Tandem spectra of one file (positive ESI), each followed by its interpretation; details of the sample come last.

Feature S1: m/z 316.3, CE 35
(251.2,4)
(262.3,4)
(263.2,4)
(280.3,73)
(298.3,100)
Tentative composition C18H38NO3+. The call may need more than this one scan. Elutes at 33.5 min.

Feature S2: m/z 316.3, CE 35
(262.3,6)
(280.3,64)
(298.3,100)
Tentative composition C18H38NO3+. The call may need more than this one scan. Elutes at 33.6 min.

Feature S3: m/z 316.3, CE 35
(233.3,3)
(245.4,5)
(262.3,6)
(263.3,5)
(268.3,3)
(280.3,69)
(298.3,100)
Tentative composition C18H38NO3+. The call may need more than this one scan. Elutes at 33.6 min.

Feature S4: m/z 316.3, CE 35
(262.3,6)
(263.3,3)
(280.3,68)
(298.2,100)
Tentative composition C18H38NO3+. The call may need more than this one scan. Elutes at 33.7 min.

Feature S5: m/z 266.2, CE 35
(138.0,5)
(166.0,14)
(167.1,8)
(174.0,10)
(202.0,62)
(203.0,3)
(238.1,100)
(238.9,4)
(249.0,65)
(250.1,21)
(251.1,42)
Tentative composition C13H32NO4+. The call may need more than this one scan. Elutes at 36.4 min.

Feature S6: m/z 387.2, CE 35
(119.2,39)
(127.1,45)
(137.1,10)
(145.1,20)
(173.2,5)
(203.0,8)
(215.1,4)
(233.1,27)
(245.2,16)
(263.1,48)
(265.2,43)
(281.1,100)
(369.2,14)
Tentative composition C22H27O6+. The call may need more than this one scan. Elutes at 36.4 min.

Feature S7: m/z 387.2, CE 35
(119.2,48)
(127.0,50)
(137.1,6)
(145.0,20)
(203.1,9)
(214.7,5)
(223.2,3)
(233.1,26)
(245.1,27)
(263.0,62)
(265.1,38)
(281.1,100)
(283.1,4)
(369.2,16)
Tentative composition C22H27O6+. The call may need more than this one scan. Elutes at 36.5 min.

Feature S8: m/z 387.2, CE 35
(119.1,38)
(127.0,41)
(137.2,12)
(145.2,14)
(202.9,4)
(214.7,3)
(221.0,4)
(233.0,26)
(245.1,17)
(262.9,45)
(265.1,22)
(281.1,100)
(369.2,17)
Tentative composition C22H27O6+. The call may need more than this one scan. Elutes at 36.5 min.

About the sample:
Species named by the depositors: Brassica oleracea var. capitata
MS platform: LTQ-FT (Thermo Fisher Scientific)
Sample: cultivar: YR Seisyun; organism: Brassica oleracea var. capitata; treatment: 0t compost; tissue: leaf
Dataset: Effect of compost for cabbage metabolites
